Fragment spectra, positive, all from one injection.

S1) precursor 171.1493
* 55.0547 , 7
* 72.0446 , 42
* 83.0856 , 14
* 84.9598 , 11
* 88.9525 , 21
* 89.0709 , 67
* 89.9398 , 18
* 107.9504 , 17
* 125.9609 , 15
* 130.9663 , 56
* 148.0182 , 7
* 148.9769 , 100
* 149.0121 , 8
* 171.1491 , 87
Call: Ion formula probably C9H19N2O+. Some main peaks are unassigned, so the spectrum may be mixed. It comes off at 1.4 min.

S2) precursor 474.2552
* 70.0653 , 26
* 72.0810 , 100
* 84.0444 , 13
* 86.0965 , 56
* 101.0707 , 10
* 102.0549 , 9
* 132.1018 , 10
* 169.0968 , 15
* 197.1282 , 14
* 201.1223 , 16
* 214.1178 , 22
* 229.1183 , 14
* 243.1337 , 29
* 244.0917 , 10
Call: Ion formula probably C20H36N5O8+. (p = 0.51). It comes off at 1.7 min.
Peak assignments: 244.0917 C9H14N3O5+ | 243.1337 C11H19N2O4+ | 229.1183 C10H17N2O4+ | 214.1178 C9H16N3O3+ | 201.1223 C9H17N2O3+ | 197.1282 C10H17N2O2+ | 169.0968 C8H13N2O2+ | 132.1018 C6H14NO2+ | 102.0549 C4H8NO2+ | 101.0707 C4H9N2O+ | 86.0965 C5H12N+ | 84.0444 C4H6NO+ | 72.0810 C4H10N+ | 70.0653 C4H8N+

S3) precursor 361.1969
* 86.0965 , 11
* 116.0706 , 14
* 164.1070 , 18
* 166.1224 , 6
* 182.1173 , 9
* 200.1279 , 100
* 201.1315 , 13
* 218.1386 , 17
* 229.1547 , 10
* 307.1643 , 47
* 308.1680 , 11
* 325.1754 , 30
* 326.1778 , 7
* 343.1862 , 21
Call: Ion C16H29N2O7+, likely [M+H]+ of C16H28N2O7; structure open. (p = 0.78). It comes off at 1.5 min.
Peak assignments: 343.1862 C16H27N2O6+ | 325.1754 C16H25N2O5+ | 307.1643 C16H23N2O4+ | 229.1547 C11H21N2O3+ | 218.1386 C10H20NO4+ | 200.1279 C10H18NO3+ | 182.1173 C10H16NO2+ | 166.1224 C10H16NO+ | 164.1070 C10H14NO+ | 116.0706 C5H10NO2+ | 86.0965 C5H12N+

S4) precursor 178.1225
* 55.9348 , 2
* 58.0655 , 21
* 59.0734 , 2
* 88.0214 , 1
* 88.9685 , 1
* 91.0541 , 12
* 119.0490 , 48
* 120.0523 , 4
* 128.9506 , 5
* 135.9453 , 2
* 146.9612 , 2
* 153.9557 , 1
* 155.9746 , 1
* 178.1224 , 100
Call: Likely trimethyl(phenacyl)azanium, C[N+](C)(C)CC(=O)c1ccccc1 (C11H16NO, [M]+). This scan alone may not settle the call. (p = 0.72). It comes off at 1.4 min.
Candidates for C11H16NO [M]+, with the chance of each: trimethyl(phenacyl)azanium, C[N+](C)(C)CC(=O)c1ccccc1, p=0.72 | not listed, p=0.28
Peak assignments: 178.1224 C11H16NO+ (precursor) | 119.0490 C8H7O+ from *CC(=O)c1ccccc1 | 91.0541 C7H7+ | 58.0655 C3H8N+ dimethyliminium

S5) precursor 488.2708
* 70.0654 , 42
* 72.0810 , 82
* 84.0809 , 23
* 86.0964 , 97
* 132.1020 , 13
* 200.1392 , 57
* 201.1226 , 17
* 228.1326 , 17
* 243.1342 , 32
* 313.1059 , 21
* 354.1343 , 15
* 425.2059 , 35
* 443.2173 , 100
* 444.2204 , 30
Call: Ion C21H38N5O8+, likely [M+H]+ of C21H37N5O8; structure open. This scan alone may not settle the call. (p = 0.87). It comes off at 2.4 min.
Peak assignments: 425.2059 C19H29N4O7+ | 243.1342 C11H19N2O4+ | 228.1326 C10H18N3O3+ | 201.1226 C9H17N2O3+ | 200.1392 C9H18N3O2+ | 132.1020 C6H14NO2+ | 86.0964 C5H12N+ | 84.0809 C5H10N+ | 72.0810 C4H10N+ | 70.0654 C4H8N+

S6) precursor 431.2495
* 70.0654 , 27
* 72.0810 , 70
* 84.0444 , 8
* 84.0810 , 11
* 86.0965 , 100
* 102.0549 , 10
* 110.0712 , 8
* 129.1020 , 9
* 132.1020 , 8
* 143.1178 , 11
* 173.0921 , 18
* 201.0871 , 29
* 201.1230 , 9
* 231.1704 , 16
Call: [M+H]+ of C19H34N4O7; a weak lead is CCC(C)C(N)C(=O)NC(C)C(=O)NC(C(=O)NC(CCC(=O)O)C(=O)O)C(C)C or something close to it. (p = 0.51). It comes off at 2.0 min.
Peak assignments: 231.1704 C11H23N2O3+ | 201.1230 C9H17N2O3+ | 201.0871 C8H13N2O4+ | 173.0921 C7H13N2O3+ | 143.1178 C7H15N2O+ | 132.1020 C6H14NO2+ | 129.1020 C6H13N2O+ | 110.0712 C5H8N3+ | 102.0549 C4H8NO2+ | 86.0965 C5H12N+ | 84.0810 C5H10N+ | 84.0444 C4H6NO+ | 72.0810 C4H10N+ | 70.0654 C4H8N+

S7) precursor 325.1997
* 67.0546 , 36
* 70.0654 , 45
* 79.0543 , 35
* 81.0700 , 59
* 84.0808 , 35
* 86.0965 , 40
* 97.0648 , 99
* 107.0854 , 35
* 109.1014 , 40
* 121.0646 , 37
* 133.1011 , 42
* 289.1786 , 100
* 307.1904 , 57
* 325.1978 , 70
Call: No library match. Formula: undetermined. Mass differences fit H2O to 307.1904, 2 H2O to 289.1786. Fragments with one fitting formula: 133.1011 C10H13+, 109.1014 C8H13+, 107.0854 C8H11+, 86.0965 C5H12N+, 84.0808 C5H10N+, 81.0700 C6H9+, 79.0543 C6H7+, 70.0654 C4H8N+, 67.0546 C5H7+. It comes off at 2.4 min.

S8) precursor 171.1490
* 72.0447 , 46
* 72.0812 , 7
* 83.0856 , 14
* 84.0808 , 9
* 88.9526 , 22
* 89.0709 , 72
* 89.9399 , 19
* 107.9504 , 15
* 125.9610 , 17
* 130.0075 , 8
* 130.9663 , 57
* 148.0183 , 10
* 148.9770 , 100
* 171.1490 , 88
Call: Ion formula probably C9H19N2O+. Some main peaks are unassigned, so the spectrum may be mixed. It comes off at 1.6 min.

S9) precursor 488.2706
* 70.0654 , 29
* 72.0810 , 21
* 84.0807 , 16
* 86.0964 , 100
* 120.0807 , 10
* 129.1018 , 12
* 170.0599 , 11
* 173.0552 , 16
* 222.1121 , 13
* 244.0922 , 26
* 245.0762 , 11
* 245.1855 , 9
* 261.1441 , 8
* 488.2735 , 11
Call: Ion formula probably C21H38N5O8+. (p = 0.61). It comes off at 2.2 min.
Peak assignments: 488.2735 C21H38N5O8+ (precursor) | 261.1441 C11H21N2O5+ | 245.1855 C12H25N2O3+ | 245.0762 C9H13N2O6+ | 244.0922 C9H14N3O5+ | 222.1121 C12H16NO3+ | 173.0552 C6H9N2O4+ | 170.0599 C11H8NO+ | 129.1018 C6H13N2O+ | 120.0807 C8H10N+ | 86.0964 C5H12N+ | 84.0807 C5H10N+ | 72.0810 C4H10N+ | 70.0654 C4H8N+

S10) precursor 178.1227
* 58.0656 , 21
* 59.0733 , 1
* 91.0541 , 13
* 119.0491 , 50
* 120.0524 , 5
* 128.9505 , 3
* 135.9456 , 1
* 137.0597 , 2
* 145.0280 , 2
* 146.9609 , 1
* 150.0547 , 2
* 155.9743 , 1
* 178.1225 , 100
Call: Likely trimethyl(phenacyl)azanium, C[N+](C)(C)CC(=O)c1ccccc1 (C11H16NO, [M]+). This scan alone may not settle the call. (p = 0.71). It comes off at 2.1 min.
Candidates for C11H16NO [M]+, with the chance of each: trimethyl(phenacyl)azanium, C[N+](C)(C)CC(=O)c1ccccc1, p=0.71 | not listed, p=0.29
Peak assignments: 178.1225 C11H16NO+ (precursor) | 119.0491 C8H7O+ from *CC(=O)c1ccccc1 | 91.0541 C7H7+ | 58.0656 C3H8N+ dimethyliminium

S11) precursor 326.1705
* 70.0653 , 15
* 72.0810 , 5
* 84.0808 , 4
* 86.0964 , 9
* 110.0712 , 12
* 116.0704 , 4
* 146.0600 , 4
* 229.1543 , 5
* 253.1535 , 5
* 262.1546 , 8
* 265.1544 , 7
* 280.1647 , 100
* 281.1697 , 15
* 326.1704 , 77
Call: Ion C15H24N3O5+, likely [M+H]+ of C15H23N3O5; structure open. (p = 0.83). It comes off at 1.7 min.
Peak assignments: 326.1704 C15H24N3O5+ (precursor) | 280.1647 C14H22N3O3+ | 265.1544 C14H21N2O3+ | 262.1546 C14H20N3O2+ | 253.1535 C13H21N2O3+ | 229.1543 C11H21N2O3+ | 146.0600 C9H8NO+ | 110.0712 C5H8N3+ | 86.0964 C5H12N+ | 72.0810 C4H10N+ | 70.0653 C4H8N+

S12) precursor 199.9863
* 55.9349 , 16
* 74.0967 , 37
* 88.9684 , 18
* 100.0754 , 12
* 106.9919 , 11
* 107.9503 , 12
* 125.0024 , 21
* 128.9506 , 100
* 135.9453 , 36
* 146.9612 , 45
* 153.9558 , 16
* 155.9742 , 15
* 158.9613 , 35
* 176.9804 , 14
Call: Reads as inorganic or metal-containing ion. (p = 0.80). It comes off at 1.4 min.

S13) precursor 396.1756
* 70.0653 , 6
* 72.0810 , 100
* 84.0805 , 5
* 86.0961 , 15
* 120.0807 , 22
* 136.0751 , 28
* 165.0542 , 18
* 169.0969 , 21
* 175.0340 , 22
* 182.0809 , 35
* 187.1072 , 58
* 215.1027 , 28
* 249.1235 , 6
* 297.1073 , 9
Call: Ion C18H26N3O7+, likely [M+H]+ of C18H25N3O7; structure open. This scan alone may not settle the call. (p = 0.91). It comes off at 1.3 min.
Candidates for C18H25N3O7 [M+H]+, with the chance of each: Val-Asp-Tyr, CC(C)C(N)C(=O)NC(CC(=O)O)C(=O)NC(Cc1ccc(O)cc1)C(=O)O, p=0.44 | not listed, p=0.56
Peak assignments: 297.1073 C13H17N2O6+ | 249.1235 C13H17N2O3+ | 215.1027 C9H15N2O4+ | 187.1072 C8H15N2O3+ | 182.0809 C9H12NO3+ | 175.0340 C5H7N2O5+ | 169.0969 C8H13N2O2+ | 165.0542 C9H9O3+ | 136.0751 C8H10NO+ | 120.0807 C8H10N+ | 86.0961 C5H12N+ | 84.0805 C5H10N+ | 72.0810 C4H10N+ | 70.0653 C4H8N+

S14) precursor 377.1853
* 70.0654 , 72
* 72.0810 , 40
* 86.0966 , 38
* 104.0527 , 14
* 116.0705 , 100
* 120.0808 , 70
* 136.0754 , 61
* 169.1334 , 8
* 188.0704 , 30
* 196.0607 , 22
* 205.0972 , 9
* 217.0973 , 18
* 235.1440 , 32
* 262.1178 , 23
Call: Ion C15H29N4O5S+, likely [M+H]+ of C15H28N4O5S; structure open. This scan alone may not settle the call. (p = 0.86). It comes off at 1.5 min.
Peak assignments: 262.1178 C13H16N3O3+ | 235.1440 C13H19N2O2+ | 217.0973 C12H13N2O2+ | 205.0972 C11H13N2O2+ | 196.0607 C9H10NO4+ | 188.0704 C11H10NO2+ | 169.1334 C9H17N2O+ | 136.0754 C8H10NO+ | 120.0808 C8H10N+ | 116.0705 C5H10NO2+ | 104.0527 C4H10NS+ | 86.0966 C5H12N+ | 72.0810 C4H10N+ | 70.0654 C4H8N+

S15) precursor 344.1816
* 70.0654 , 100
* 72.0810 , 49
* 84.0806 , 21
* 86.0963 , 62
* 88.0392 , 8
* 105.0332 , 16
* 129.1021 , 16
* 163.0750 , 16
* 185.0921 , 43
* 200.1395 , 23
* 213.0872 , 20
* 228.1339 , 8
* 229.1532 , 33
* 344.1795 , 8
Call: [M+H]+ of C15H25N3O6; a weak lead is Asp-Pro-Ile, CCC(C)C(NC(=O)C1CCCN1C(=O)C(N)CC(=O)O)C(=O)O or something close to it. (p = 0.52). It comes off at 1.3 min.
Candidates for C15H25N3O6 [M+H]+, with the chance of each: Asp-Pro-Ile, CCC(C)C(NC(=O)C1CCCN1C(=O)C(N)CC(=O)O)C(=O)O, p=0.23 | Asp-Pro-Leu, CC(C)CC(NC(=O)C1CCCN1C(=O)C(N)CC(=O)O)C(=O)O, p=0.16 | not listed, p=0.61
Peak assignments: 344.1795 C15H26N3O6+ (precursor) | 229.1532 C11H21N2O3+ | 228.1339 C10H18N3O3+ | 213.0872 C9H13N2O4+ | 200.1395 C9H18N3O2+ | 185.0921 C8H13N2O3+ | 163.0750 C10H11O2+ | 129.1021 C6H13N2O+ | 105.0332 C7H5O+ | 88.0392 C3H6NO2+ | 86.0963 C5H12N+ | 84.0806 C5H10N+ | 72.0810 C4H10N+ | 70.0654 C4H8N+

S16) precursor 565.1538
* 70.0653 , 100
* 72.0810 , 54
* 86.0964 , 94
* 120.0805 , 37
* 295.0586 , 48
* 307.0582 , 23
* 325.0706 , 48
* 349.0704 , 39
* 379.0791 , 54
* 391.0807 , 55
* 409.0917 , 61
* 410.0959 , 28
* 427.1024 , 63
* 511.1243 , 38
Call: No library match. Formula: undetermined. Mass differences fit 3 H2O to 511.1243. Fragments with one fitting formula: 120.0805 C8H10N+, 86.0964 C5H12N+, 72.0810 C4H10N+, 70.0653 C4H8N+. It comes off at 2.4 min.

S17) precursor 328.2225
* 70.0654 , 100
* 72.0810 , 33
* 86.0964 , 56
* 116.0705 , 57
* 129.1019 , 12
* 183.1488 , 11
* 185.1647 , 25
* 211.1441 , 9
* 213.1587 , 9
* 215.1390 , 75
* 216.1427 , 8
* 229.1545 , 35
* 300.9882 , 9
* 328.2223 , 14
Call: [M+H]+ of C16H29N3O4; a weak lead is Leu-Val-Pro, CC(C)CC(N)C(=O)NC(C(=O)N1CCCC1C(=O)O)C(C)C or something close to it. (p = 0.52). It comes off at 1.9 min.
Candidates for C16H29N3O4 [M+H]+, with the chance of each: Ile-Val-Pro, CCC(C)C(N)C(=O)NC(C(=O)N1CCCC1C(=O)O)C(C)C, p=0.14 | Leu-Val-Pro, CC(C)CC(N)C(=O)NC(C(=O)N1CCCC1C(=O)O)C(C)C, p=0.06 | Val-Ile-Pro, CCC(C)C(NC(=O)C(N)C(C)C)C(=O)N1CCCC1C(=O)O, p=0.06 | not listed, p=0.74
Peak assignments: 328.2223 C16H30N3O4+ (precursor) | 229.1545 C11H21N2O3+ | 215.1390 C10H19N2O3+ | 213.1587 C11H21N2O2+ | 211.1441 C11H19N2O2+ | 185.1647 C10H21N2O+ | 183.1488 C10H19N2O+ | 129.1019 C6H13N2O+ | 116.0705 C5H10NO2+ | 86.0964 C5H12N+ | 72.0810 C4H10N+ | 70.0654 C4H8N+

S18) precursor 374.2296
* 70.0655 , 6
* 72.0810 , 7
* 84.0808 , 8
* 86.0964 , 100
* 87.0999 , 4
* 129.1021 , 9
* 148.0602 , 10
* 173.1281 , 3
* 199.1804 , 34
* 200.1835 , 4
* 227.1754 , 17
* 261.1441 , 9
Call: [M+H]+ of C17H31N3O6; a weak lead is Ile-Ile-Glu, CCC(C)C(N)C(=O)NC(C(=O)NC(CCC(=O)O)C(=O)O)C(C)CC or something close to it. (p = 0.51). It comes off at 1.5 min.
Candidates for C17H31N3O6 [M+H]+, with the chance of each: Ile-Ile-Glu, CCC(C)C(N)C(=O)NC(C(=O)NC(CCC(=O)O)C(=O)O)C(C)CC, p=0.17 | Leu-Leu-Glu, CC(C)CC(N)C(=O)NC(CC(C)C)C(=O)NC(CCC(=O)O)C(=O)O, p=0.10 | Ile-Leu-Glu, CCC(C)C(N)C(=O)NC(CC(C)C)C(=O)NC(CCC(=O)O)C(=O)O, p=0.07 | Leu-Ile-Glu, CCC(C)C(NC(=O)C(N)CC(C)C)C(=O)NC(CCC(=O)O)C(=O)O, p=0.05 | not listed, p=0.61
Peak assignments: 261.1441 C11H21N2O5+ | 227.1754 C12H23N2O2+ | 199.1804 C11H23N2O+ | 148.0602 C5H10NO4+ | 129.1021 C6H13N2O+ | 86.0964 C5H12N+ | 84.0808 C5H10N+ | 72.0810 C4H10N+ | 70.0655 C4H8N+

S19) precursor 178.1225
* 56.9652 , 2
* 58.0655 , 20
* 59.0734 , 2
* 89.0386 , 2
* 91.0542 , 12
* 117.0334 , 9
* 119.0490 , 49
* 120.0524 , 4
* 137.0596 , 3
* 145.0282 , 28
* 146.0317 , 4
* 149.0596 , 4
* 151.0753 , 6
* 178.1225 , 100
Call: Ion C11H16NO+, likely [M]+ of C11H16NO; structure open. This scan alone may not settle the call. (p = 0.77). It comes off at 2.5 min.
Candidates for C11H16NO [M]+, with the chance of each: (3-formylphenyl)methyl-trimethylazanium, C[N+](C)(C)Cc1cccc(C=O)c1, p=0.23 | trimethyl(phenacyl)azanium, C[N+](C)(C)CC(=O)c1ccccc1, p=0.13 | (2-formylphenyl)methyl-trimethylazanium, C[N+](C)(C)Cc1ccccc1C=O, p=0.08 | (4-formylphenyl)methyl-trimethylazanium, C[N+](C)(C)Cc1ccc(C=O)cc1, p=0.03 | not listed, p=0.53
Peak assignments: 178.1225 C11H16NO+ (precursor) | 119.0490 C8H7O+ | 91.0542 C7H7+ | 58.0655 C3H8N+

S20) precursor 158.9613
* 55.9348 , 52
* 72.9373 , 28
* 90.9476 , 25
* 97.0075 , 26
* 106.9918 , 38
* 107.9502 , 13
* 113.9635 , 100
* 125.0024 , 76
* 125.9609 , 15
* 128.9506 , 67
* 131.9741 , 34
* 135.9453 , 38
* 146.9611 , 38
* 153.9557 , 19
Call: Reads as inorganic or metal-containing ion. (p = 0.80). It comes off at 1.5 min.

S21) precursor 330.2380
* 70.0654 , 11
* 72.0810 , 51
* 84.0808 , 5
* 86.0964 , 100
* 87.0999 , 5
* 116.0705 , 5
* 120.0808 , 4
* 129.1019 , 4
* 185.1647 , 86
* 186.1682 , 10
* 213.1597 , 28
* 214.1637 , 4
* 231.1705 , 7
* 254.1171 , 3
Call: Ion C16H32N3O4+, likely [M+H]+ of C16H31N3O4; structure open. (p = 1.00). It comes off at 1.9 min.
Candidates for C16H31N3O4 [M+H]+, with the chance of each: Leu-Val-Val, CC(C)CC(N)C(=O)NC(C(=O)NC(C(=O)O)C(C)C)C(C)C, p=0.11 | Ile-Val-Val, CCC(C)C(N)C(=O)NC(C(=O)NC(C(=O)O)C(C)C)C(C)C, p=0.05 | Val-Ile-Val, CCC(C)C(NC(=O)C(N)C(C)C)C(=O)NC(C(=O)O)C(C)C, p=0.05 | Val-Leu-Val, CC(C)CC(NC(=O)C(N)C(C)C)C(=O)NC(C(=O)O)C(C)C, p=0.03 | not listed, p=0.76
Peak assignments: 231.1705 C11H23N2O3+ | 213.1597 C11H21N2O2+ | 185.1647 C10H21N2O+ | 129.1019 C6H13N2O+ | 116.0705 C5H10NO2+ | 86.0964 C5H12N+ | 84.0808 C5H10N+ | 72.0810 C4H10N+ | 70.0654 C4H8N+

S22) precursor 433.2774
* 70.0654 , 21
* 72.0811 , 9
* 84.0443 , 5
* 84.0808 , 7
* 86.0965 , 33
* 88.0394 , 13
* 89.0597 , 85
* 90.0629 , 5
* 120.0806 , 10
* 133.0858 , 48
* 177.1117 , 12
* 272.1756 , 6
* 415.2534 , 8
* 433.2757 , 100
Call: Ion formula probably C18H37N6O6+. This ion alone may not settle the call. (p = 0.55). It comes off at 2.1 min.
Peak assignments: 433.2757 C18H37N6O6+ (precursor) | 272.1756 C16H22N3O+ | 177.1117 C8H17O4+ | 133.0858 C6H13O3+ | 120.0806 C8H10N+ | 89.0597 C4H9O2+ | 88.0394 C3H6NO2+ | 86.0965 C5H12N+ | 84.0808 C5H10N+ | 84.0443 C4H6NO+ | 72.0811 C4H10N+ | 70.0654 C4H8N+

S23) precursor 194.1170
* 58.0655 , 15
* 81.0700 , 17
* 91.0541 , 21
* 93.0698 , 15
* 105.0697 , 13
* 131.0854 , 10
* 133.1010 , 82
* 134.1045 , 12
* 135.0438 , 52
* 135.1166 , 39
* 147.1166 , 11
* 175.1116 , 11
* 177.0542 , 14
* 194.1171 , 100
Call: Ion C11H16NO2+, likely [M+H]+ of C11H15NO2; structure open. (p = 0.84). It comes off at 2.3 min.
Peak assignments: 194.1171 C11H16NO2+ (precursor) | 135.1166 C10H15+ | 135.0438 C8H7O2+ | 133.1010 C10H13+ | 131.0854 C10H11+ | 105.0697 C8H9+ | 93.0698 C7H9+ | 91.0541 C7H7+ | 81.0700 C6H9+ | 58.0655 C3H8N+

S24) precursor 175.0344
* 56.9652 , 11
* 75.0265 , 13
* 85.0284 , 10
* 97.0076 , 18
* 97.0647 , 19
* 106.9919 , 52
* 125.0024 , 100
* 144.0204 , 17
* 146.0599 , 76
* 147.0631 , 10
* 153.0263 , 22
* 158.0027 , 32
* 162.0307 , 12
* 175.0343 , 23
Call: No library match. Formula: undetermined. It comes off at 1.3 min.

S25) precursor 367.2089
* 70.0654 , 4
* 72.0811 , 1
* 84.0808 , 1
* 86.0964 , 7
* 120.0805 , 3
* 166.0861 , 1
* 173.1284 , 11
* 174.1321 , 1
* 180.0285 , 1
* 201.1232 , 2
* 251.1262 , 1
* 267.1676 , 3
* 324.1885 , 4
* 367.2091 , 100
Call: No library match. Formula: undetermined. Fragments with one fitting formula: 120.0805 C8H10N+, 86.0964 C5H12N+, 84.0808 C5H10N+, 72.0811 C4H10N+, 70.0654 C4H8N+. It comes off at 2.4 min.

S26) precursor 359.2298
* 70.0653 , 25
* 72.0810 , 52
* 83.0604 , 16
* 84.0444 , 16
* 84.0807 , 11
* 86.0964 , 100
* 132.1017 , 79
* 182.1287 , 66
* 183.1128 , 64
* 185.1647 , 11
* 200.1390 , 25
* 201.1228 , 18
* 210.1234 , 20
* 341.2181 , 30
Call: [M+H]+ of C16H30N4O5; a weak lead is Gln-Val-Leu, CC(C)CC(NC(=O)C(NC(=O)C(N)CCC(N)=O)C(C)C)C(=O)O or something close to it. (p = 0.52). It comes off at 1.7 min.
Candidates for C16H30N4O5 [M+H]+, with the chance of each: Gln-Val-Leu, CC(C)CC(NC(=O)C(NC(=O)C(N)CCC(N)=O)C(C)C)C(=O)O, p=0.33 | Gln-Val-Ile, CCC(C)C(NC(=O)C(NC(=O)C(N)CCC(N)=O)C(C)C)C(=O)O, p=0.12 | not listed, p=0.55
Peak assignments: 341.2181 C16H29N4O4+ | 210.1234 C10H16N3O2+ | 201.1228 C9H17N2O3+ | 200.1390 C9H18N3O2+ | 185.1647 C10H21N2O+ | 183.1128 C9H15N2O2+ | 182.1287 C9H16N3O+ | 132.1017 C6H14NO2+ | 86.0964 C5H12N+ | 84.0807 C5H10N+ | 84.0444 C4H6NO+ | 83.0604 C4H7N2+ | 72.0810 C4H10N+ | 70.0653 C4H8N+

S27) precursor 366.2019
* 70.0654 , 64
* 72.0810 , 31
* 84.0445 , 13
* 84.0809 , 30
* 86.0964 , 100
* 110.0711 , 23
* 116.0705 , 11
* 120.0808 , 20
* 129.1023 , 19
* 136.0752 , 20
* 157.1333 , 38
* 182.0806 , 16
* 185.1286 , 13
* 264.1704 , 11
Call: [M+H]+ of C18H27N3O5; a weak lead is Leu-Ala-Tyr, CC(C)CC(N)C(=O)NC(C)C(=O)NC(Cc1ccc(O)cc1)C(=O)O or something close to it. (p = 0.51). It comes off at 1.9 min.
Peak assignments: 264.1704 C14H22N3O2+ | 185.1286 C9H17N2O2+ | 182.0806 C9H12NO3+ | 157.1333 C8H17N2O+ | 136.0752 C8H10NO+ | 129.1023 C6H13N2O+ | 120.0808 C8H10N+ | 116.0705 C5H10NO2+ | 110.0711 C5H8N3+ | 86.0964 C5H12N+ | 84.0809 C5H10N+ | 84.0445 C4H6NO+ | 72.0810 C4H10N+ | 70.0654 C4H8N+

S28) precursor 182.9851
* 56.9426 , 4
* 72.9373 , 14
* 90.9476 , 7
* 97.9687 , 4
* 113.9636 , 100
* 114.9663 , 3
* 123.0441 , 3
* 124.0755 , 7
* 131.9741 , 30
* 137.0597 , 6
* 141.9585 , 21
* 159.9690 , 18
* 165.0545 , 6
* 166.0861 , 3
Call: Reads as inorganic or metal-containing ion. (p = 0.80). It comes off at 1.5 min.

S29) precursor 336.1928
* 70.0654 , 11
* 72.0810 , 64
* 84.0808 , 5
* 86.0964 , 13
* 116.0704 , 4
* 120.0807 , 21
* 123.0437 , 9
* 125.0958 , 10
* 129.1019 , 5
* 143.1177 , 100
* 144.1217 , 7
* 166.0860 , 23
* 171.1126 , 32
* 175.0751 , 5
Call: [M+H]+ of C17H25N3O4; a weak lead is Ala-Val-Phe, CC(N)C(=O)NC(C(=O)NC(Cc1ccccc1)C(=O)O)C(C)C or something close to it. (p = 0.53). It comes off at 2.1 min.
Candidates for C17H25N3O4 [M+H]+, with the chance of each: Ala-Val-Phe, CC(N)C(=O)NC(C(=O)NC(Cc1ccccc1)C(=O)O)C(C)C, p=0.25 | Val-Ala-Phe, CC(NC(=O)C(N)C(C)C)C(=O)NC(Cc1ccccc1)C(=O)O, p=0.07 | not listed, p=0.68
Peak assignments: 175.0751 C11H11O2+ | 171.1126 C8H15N2O2+ | 166.0860 C9H12NO2+ | 143.1177 C7H15N2O+ | 129.1019 C6H13N2O+ | 125.0958 C8H13O+ | 123.0437 C7H7O2+ | 120.0807 C8H10N+ | 86.0964 C5H12N+ | 84.0808 C5H10N+ | 72.0810 C4H10N+ | 70.0654 C4H8N+

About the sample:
Organism or sample type: Mus musculus
Mass spectrometer: Q Exactive
Material: feces
Strain: C57BL/6N
Method: C18 UHPLC, Q Exactive, positive mode
Dataset: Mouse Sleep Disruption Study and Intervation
Keywords: Sleep Disruption
Accession: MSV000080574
